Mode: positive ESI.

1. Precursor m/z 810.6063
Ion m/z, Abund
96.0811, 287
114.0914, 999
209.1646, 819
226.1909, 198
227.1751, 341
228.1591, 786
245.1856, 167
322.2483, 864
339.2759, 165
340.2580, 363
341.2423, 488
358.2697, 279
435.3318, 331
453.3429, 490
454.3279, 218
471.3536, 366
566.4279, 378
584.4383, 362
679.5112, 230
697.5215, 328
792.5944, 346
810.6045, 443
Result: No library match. No confident formula. Low-mass fragments fit 96.0811 C6H10N+. RT = 2.2 min

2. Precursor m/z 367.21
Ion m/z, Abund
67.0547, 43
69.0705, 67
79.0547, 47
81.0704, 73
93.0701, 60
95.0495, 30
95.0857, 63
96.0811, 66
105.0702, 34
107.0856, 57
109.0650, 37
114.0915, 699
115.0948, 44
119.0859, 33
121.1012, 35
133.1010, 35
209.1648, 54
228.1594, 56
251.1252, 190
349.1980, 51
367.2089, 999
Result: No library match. No confident formula. Low-mass fragments fit 107.0856 C8H11+, 96.0811 C6H10N+, 95.0857 C7H11+, 93.0701 C7H9+, 81.0704 C6H9+, 79.0547 C6H7+, 69.0705 C5H9+, 67.0547 C5H7+. RT = 2.8 min

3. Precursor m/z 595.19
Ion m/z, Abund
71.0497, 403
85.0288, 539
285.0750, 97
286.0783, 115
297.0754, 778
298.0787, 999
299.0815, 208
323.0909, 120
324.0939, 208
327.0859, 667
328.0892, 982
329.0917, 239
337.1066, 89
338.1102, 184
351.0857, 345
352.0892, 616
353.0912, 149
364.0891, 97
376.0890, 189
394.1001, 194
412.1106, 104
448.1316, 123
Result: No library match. No confident formula. Low-mass fragments fit 85.0288 C4H5O2+. RT = 2.0 min

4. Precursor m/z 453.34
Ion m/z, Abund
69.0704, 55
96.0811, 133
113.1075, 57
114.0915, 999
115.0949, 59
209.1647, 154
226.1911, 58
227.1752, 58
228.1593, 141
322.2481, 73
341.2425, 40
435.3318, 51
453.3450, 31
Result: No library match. No confident formula. Low-mass fragments fit 113.1075 C6H13N2+, 96.0811 C6H10N+, 69.0704 C5H9+. RT = 2.8 min

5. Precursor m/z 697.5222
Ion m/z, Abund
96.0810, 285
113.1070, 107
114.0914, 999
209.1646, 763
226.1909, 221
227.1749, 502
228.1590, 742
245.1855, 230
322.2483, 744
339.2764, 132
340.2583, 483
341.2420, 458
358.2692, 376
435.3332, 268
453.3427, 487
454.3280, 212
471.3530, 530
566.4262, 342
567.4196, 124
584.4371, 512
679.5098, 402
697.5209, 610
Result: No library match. No confident formula. Low-mass fragments fit 113.1070 C6H13N2+, 96.0810 C6H10N+. RT = 2.1 min

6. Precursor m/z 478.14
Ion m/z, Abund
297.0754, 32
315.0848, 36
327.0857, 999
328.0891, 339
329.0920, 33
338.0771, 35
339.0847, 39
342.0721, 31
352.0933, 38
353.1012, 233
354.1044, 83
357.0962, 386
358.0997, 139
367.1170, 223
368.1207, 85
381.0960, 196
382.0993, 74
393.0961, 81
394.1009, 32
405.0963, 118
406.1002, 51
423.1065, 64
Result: [M+H]+ of C23H24O11; a weak lead is COc1cc(-c2cc(=O)c3c(O)c(C4OC(CO)C(O)C(O)C4O)c(OC)cc3o2)ccc1O or something close to it. The selected precursor is its M+1 isotope peak. RT = 2.1 min

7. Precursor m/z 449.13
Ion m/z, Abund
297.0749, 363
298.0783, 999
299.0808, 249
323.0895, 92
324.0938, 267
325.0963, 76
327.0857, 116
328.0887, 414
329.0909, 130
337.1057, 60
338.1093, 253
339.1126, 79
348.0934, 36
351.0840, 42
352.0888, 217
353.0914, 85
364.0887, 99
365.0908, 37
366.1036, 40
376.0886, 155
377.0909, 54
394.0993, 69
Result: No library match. No confident formula. RT = 2.0 min

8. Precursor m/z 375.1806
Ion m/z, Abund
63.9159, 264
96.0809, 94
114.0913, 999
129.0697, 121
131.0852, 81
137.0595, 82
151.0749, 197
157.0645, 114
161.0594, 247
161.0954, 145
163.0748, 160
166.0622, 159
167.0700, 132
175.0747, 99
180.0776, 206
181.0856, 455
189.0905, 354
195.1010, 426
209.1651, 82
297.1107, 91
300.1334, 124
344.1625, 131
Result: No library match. No confident formula. Low-mass fragments fit 131.0852 C10H11+, 129.0697 C10H9+, 96.0809 C6H10N+. RT = 2.8 min

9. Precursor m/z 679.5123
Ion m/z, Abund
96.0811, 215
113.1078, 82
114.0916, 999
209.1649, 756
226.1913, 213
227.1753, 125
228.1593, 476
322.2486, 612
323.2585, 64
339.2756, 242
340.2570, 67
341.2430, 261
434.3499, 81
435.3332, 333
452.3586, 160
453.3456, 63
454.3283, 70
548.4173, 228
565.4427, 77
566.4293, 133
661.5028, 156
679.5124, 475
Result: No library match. No confident formula. Low-mass fragments fit 113.1078 C6H13N2+, 96.0811 C6H10N+. RT = 2.3 min

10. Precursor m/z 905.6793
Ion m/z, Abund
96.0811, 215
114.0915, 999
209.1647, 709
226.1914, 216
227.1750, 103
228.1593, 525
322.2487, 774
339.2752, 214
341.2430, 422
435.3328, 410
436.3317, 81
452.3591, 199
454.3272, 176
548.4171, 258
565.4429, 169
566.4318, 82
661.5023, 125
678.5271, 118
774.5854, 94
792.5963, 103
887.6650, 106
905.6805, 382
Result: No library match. No confident formula. Low-mass fragments fit 96.0811 C6H10N+. RT = 2.6 min

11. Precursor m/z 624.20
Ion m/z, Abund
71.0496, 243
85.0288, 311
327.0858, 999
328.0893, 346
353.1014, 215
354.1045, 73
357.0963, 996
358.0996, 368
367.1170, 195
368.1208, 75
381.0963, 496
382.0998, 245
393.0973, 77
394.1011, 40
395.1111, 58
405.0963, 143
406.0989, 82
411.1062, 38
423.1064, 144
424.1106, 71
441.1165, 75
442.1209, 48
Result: C29H35O15+; most likely C29H34O15 as [M+H]+. No structure assigned. Likely class: Flavonoids. The selected precursor is its M+1 isotope peak. RT = 2.1 min

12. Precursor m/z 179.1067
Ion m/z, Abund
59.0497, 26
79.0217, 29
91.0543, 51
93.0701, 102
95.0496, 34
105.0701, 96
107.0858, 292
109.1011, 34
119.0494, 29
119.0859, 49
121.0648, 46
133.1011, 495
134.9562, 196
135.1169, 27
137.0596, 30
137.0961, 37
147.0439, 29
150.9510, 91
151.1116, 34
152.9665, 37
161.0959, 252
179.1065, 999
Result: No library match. No confident formula. Low-mass fragments fit 119.0859 C9H11+, 109.1011 C8H13+, 107.0858 C8H11+, 105.0701 C8H9+, 93.0701 C7H9+, 91.0543 C7H7+, 59.0497 C3H7O+. RT = 2.3 min

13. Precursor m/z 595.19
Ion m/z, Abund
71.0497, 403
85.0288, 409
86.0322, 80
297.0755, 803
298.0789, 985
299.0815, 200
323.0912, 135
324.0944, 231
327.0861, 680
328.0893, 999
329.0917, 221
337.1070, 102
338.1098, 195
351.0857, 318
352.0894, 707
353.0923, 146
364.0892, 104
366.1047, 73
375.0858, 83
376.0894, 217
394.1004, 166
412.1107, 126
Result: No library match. No confident formula. Low-mass fragments fit 85.0288 C4H5O2+, 71.0497 C4H7O+. RT = 2.0 min

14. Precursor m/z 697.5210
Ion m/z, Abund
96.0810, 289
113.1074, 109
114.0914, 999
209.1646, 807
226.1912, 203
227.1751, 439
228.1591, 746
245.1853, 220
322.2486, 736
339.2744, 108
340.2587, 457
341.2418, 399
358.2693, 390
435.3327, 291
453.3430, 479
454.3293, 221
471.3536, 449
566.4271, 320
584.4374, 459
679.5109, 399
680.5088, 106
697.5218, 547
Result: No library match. No confident formula. Low-mass fragments fit 113.1074 C6H13N2+, 96.0810 C6H10N+. RT = 2.0 min

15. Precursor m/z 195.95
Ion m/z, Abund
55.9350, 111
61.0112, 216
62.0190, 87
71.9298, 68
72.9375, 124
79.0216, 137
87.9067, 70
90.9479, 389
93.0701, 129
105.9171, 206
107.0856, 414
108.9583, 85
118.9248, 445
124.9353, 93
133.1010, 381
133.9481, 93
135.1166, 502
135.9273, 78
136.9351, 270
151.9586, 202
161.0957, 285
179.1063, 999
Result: Likely iron adduct ion: FeC4H4N4S+. A better scan would help confirm this. RT = 2.0 min

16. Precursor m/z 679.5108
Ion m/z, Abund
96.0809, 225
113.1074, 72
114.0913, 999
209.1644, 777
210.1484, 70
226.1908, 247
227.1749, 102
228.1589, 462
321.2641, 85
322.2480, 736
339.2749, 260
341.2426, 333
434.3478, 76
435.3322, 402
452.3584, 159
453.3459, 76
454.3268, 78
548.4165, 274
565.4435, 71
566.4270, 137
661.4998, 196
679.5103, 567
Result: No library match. No confident formula. Low-mass fragments fit 113.1074 C6H13N2+, 96.0809 C6H10N+. RT = 2.3 min

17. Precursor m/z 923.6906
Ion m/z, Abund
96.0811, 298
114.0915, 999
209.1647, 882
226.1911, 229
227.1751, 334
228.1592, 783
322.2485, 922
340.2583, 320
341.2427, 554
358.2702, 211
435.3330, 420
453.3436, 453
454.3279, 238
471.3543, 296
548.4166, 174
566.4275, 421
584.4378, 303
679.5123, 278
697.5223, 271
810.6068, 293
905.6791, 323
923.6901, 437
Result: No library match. No confident formula. Low-mass fragments fit 96.0811 C6H10N+. RT = 2.2 min

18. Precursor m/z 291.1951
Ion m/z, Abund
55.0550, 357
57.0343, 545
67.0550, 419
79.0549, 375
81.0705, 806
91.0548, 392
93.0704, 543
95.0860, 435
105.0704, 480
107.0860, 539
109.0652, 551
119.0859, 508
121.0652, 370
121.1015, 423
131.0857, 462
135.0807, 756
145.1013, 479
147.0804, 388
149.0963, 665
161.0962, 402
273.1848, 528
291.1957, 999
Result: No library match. No confident formula. Low-mass fragments fit 131.0857 C10H11+, 119.0859 C9H11+, 107.0860 C8H11+, 105.0704 C8H9+, 95.0860 C7H11+, 93.0704 C7H9+, 91.0548 C7H7+, 81.0705 C6H9+, 79.0549 C6H7+, 67.0550 C5H7+, 57.0343 C3H5O+, 55.0550 C4H7+. RT = 2.7 min

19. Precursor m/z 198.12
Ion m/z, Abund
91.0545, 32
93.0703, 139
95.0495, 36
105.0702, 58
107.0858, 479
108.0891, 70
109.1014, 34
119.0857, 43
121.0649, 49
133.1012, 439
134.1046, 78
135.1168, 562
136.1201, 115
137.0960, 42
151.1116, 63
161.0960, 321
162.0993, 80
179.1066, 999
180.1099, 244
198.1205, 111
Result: [M+H]+ of C11H16O3, probably Loliolide, CC1(C)CC(O)CC2(C)OC(=O)C=C12. Likely class: Benzofurans. The selected precursor is its M+1 isotope peak. RT = 2.2 min

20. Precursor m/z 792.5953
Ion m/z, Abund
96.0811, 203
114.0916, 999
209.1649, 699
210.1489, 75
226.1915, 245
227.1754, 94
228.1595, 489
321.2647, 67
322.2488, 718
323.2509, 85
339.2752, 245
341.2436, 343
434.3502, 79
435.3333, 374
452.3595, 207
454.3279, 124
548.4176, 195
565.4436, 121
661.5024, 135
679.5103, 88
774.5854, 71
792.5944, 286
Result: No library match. No confident formula. Low-mass fragments fit 96.0811 C6H10N+. RT = 2.5 min

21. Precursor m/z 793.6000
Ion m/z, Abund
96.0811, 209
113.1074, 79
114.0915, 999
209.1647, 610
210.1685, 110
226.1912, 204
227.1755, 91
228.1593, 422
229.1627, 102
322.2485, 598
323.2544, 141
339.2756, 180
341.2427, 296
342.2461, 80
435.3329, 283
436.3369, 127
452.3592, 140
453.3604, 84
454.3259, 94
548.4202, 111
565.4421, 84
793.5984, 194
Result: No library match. No confident formula. Low-mass fragments fit 113.1074 C6H13N2+, 96.0811 C6H10N+. RT = 2.4 min

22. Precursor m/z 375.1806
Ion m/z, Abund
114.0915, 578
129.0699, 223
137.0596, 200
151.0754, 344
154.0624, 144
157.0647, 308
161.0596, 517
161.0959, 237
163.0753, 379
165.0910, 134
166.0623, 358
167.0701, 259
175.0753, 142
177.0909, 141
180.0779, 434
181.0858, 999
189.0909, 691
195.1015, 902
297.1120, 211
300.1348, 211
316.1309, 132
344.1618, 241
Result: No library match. No confident formula. Low-mass fragments fit 129.0699 C10H9+. RT = 2.7 min

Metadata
Species: Euphorbiaceae
Acquired on: Q-Exactive Plus
Preparation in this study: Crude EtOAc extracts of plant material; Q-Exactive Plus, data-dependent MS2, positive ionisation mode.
Setting: New Caledonia
Extract: ethyl acetate
Material: plant crude extract
Method: Q-Exactive Plus, ddMS2, positive mode
Title: New Caledonian Euphorbiaceae part1
Repository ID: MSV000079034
